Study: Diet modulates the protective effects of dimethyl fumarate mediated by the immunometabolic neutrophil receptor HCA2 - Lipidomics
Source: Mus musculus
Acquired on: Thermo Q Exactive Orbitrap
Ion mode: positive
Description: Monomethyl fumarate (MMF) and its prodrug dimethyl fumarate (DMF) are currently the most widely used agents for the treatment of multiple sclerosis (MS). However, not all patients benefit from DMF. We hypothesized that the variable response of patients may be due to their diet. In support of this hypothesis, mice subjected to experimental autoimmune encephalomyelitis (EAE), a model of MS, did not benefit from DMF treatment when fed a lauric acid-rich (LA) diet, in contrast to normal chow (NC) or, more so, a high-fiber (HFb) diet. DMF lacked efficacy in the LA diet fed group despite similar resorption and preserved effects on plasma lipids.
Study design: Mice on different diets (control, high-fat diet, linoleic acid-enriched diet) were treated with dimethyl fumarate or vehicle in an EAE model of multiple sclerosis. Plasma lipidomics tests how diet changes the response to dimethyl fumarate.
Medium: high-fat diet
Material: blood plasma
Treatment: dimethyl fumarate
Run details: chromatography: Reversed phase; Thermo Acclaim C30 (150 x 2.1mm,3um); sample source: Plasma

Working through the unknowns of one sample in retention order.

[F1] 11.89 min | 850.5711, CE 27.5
strong (>30%): 184.0740 162.9563 [C2H5KO4P+]
medium (5-30%): 86.0966 [C5H12N+] 91.9541 146.9821 91.9477 185.0772 599.4984
weak (<5%): 791.4976 [C43H77KO8P+ loss of C3H9N]
Probably PC 38:3, C46H86NO8P, as [M+K]+. Another ion of the same compound would help confirm this.

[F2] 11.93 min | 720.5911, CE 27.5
strong (>30%): 184.0740 [C5H15NO4P+]
Probably PC O-32:0, C40H82NO7P, as [M+H]+.

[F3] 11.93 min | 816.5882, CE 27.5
strong (>30%): 146.9822 [C2H5NaO4P+] 184.0739 86.0967 [C5H12N+] 757.5172 [C43H75NaO7P+ loss of C3H9N] 633.5236
medium (5-30%): 185.0775 186.0784 307.3003 91.9494 81.0702 [C6H9+] 95.0858 [C7H11+] 187.0822 67.0547 [C5H7+]
weak (<5%): 97.0652 [C6H9O+] 109.1016 [C8H13+] 611.5391 83.0857 [C6H11+] 121.1017 [C9H13+]
Tentative composition C46H84NNaO7P+. Likely class: Glycerophospholipids.

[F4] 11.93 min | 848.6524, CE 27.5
strong (>30%): 184.0739 [C5H15NO4P+]
medium (5-30%): 86.0967 [C5H12N+]
weak (<5%): 91.9547 146.9822 91.9481
Ion C50H91NO7P+, likely [M+H]+ of C50H90NO7P; structure open. This scan alone may not settle the call.

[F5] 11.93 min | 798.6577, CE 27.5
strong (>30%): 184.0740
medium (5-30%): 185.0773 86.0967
Probably SM 41:3;O2, C46H89N2O6P, as [M+H]+. What was isolated is the M+1 isotope of that ion.

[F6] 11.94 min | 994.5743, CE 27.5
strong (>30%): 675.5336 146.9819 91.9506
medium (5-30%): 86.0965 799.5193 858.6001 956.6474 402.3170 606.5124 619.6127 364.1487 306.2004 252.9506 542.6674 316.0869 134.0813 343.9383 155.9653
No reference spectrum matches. No confident formula. Fragments with one fitting formula: 134.0813 C5H12NO3+, 86.0965 C5H12N+. Commonly read as 86.0965 (leucine or isoleucine immonium), though other structures fit.

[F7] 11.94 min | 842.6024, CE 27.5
strong (>30%): 146.9820 [C2H5NaO4P+] 91.9543 659.5455 [C45H71O3+ loss of C3H15NNaO4P] 783.5255 86.0968 [C5H12N+] 91.9478 184.0742 71.0857 [C5H11+]
medium (5-30%): 185.0776 186.0777 [C8H12NO4+] 243.7267 76.0826 85.1016 [C6H13+] 176.0638
Ion C48H86NNaO7P+, likely [M+Na]+ of C48H86NO7P; structure open. Likely class: Glycerophospholipids.

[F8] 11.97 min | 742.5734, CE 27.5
strong (>30%): 146.9823 [C2H5NaO4P+] 683.5015 [C37H73NaO7P+ loss of C3H9N] 86.0967 [C5H12N+] 71.0858 [C5H11+] 537.5264 [C35H69O3+] 85.1015 [C6H13+] 57.0704 [C4H9+]
medium (5-30%): 57.0340 [C3H5O+] 559.5092 742.5740 [precursor] 99.1176 [C7H15+] 184.0747
weak (<5%): 91.9543 83.0858 [C6H11+]
Ion C40H82NNaO7P+, likely [M+Na]+ of C40H82NO7P; structure open. Likely class: Glycerophospholipids.

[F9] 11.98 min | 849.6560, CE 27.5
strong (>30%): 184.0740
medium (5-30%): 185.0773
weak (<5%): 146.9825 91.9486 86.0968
Probably PC O-42:6, C50H90NO7P, as [M+H]+. What was isolated is the M+1 isotope of that ion.

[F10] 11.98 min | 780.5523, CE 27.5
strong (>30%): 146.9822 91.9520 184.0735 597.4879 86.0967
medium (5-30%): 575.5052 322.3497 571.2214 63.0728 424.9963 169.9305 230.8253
Tentative composition C44H79NO8P+. This spectrum alone may not be enough to confirm it. Much of the strong signal is not assigned to this ion.

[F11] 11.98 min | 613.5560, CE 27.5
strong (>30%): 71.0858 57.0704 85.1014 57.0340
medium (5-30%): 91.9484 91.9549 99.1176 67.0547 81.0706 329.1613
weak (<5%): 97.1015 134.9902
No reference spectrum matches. Ranked ion formulas (unconfirmed): C41H73O3+ (76% of fragment height). The first would be C41H72O3 as [M+H]+. If C41H73O3+: main product ions: 99.1176 C7H15+, 97.1015 C7H13+, 85.1014 C6H13+, 81.0706 C6H9+, 71.0858 C5H11+, 67.0547 C5H7+, 57.0704 C4H9+, 57.0340 C3H5O+.

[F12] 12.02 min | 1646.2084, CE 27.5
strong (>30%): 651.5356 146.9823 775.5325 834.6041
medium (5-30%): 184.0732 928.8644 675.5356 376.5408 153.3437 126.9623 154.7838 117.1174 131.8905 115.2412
Tentative composition C92H172N2NaO16P2+. Another ion of the same compound would help confirm this. Much of the strong signal is not assigned to this ion.

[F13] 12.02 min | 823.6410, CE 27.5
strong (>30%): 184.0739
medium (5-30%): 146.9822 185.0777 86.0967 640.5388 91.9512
Lipid PC O-40:5 (C48H88NO7P, [M+H]+); chains and positions are not fixed. What was isolated is the M+1 isotope of that ion.

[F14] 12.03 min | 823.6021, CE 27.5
strong (>30%): 184.0740 [C5H15NO4P+]
medium (5-30%): 146.9822 185.0773 640.5370 86.0966 [C5H12N+]
weak (<5%): 91.9495
Tentative composition C46H84N2O8P+. Another ion of the same compound would help confirm this. The spectrum may be mixed.

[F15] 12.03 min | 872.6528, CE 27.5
strong (>30%): 184.0739 [C5H15NO4P+]
medium (5-30%): 91.9530 86.0967 [C5H12N+]
Probably PC O-44:8, C52H90NO7P, as [M+H]+. This scan alone may not settle the call.

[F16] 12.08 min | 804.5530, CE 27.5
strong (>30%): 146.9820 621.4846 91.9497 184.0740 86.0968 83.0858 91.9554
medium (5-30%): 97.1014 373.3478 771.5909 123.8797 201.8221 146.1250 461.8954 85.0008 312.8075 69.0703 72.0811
Tentative composition C46H79NO8P+. This scan alone may not settle the call. Much of the strong signal is not assigned to this ion.

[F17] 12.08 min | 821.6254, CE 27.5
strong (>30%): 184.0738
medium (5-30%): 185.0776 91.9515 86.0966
Probably PC O-40:6, C48H86NO7P, as [M+H]+. What was isolated is the M+1 isotope of that ion.

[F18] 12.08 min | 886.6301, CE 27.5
strong (>30%): 146.9822 [C2H5NaO4P+] 703.5638 91.9538 86.0969 [C5H12N+]
medium (5-30%): 457.7316 606.7349 590.0309 146.8276 109.1010 [C8H13+]
Ion C50H90NNaO8P+, likely [M+Na]+ of C50H90NO8P; structure open. Likely class: Glycerophospholipids.

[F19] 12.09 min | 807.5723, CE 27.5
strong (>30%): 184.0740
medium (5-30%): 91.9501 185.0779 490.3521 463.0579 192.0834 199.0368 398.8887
Probably PC 38:6, C46H80NO8P, as [M+H]+. What was isolated is the M+1 isotope of that ion.

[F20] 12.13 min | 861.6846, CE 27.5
strong (>30%): 184.0740 [C5H15NO4P+]
medium (5-30%): 91.9519 146.9819 678.5544 86.0967 [C5H12N+]
Probably SM 46:6;O2, C51H93N2O6P, as [M+H]+.

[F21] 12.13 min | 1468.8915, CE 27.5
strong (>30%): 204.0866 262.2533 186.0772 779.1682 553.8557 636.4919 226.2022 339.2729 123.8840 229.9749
Tentative composition C72H130N3O27+.

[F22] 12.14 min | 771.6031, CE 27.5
strong (>30%): 184.0739 [C5H15NO4P+]
medium (5-30%): 630.5530 86.0967 [C5H12N+] 185.0779 91.9486
weak (<5%): 146.9822
Tentative composition C43H84N2O7P+. The spectrum may be mixed.

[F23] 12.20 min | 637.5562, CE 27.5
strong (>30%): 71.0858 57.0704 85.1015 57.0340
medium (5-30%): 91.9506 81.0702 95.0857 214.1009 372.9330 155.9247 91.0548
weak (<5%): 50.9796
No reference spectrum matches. Ranked ion formulas (unconfirmed): C43H73O3+ (80% of fragment height). The first would be C43H72O3 as [M+H]+. If C43H73O3+: assigned ions: 95.0857 C7H11+, 91.0548 C7H7+, 85.1015 C6H13+, 81.0702 C6H9+, 71.0858 C5H11+, 57.0704 C4H9+, 57.0340 C3H5O+.

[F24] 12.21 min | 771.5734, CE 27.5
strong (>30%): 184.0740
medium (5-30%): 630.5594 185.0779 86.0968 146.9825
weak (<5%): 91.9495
Tentative composition C43H81NO8P+. Likely class: Glycerophospholipids. What was isolated is the M+1 isotope of that ion. The spectrum may be mixed.

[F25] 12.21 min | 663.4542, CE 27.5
strong (>30%): 495.2704 [C30H40O4P+ loss of C12H24] 551.3278 [C34H48O4P+ loss of C8H16] 439.2057 [C26H32O4P+]
medium (5-30%): 607.3923 [C38H56O4P+ loss of C4H8] 91.9546 91.9490 266.1287 344.8672 381.1780 229.2047 94.9282 172.0192
[M+H]+ of C42H63O4P; best candidate, uncertain: Tris(2,4-di-tert-butylphenyl)phosphate, CC(C)(C)c1ccc(OP(=O)(Oc2ccc(C(C)(C)C)cc2C(C)(C)C)Oc2ccc(C(C)(C)C)cc2C(C)(C)C)c(C(C)(C)C)c1. This scan alone may not settle the call.
Ranked candidates for C42H63O4P [M+H]+: Tris(2,4-di-tert-butylphenyl)phosphate, CC(C)(C)c1ccc(OP(=O)(Oc2ccc(C(C)(C)C)cc2C(C)(C)C)Oc2ccc(C(C)(C)C)cc2C(C)(C)C)c(C(C)(C)C)c1: 0.64 | tris(3,5-ditert-butylphenyl) phosphate, CC(C)(C)c1cc(OP(=O)(Oc2cc(C(C)(C)C)cc(C(C)(C)C)c2)Oc2cc(C(C)(C)C)cc(C(C)(C)C)c2)cc(C(C)(C)C)c1: 0.06 | other: 0.30
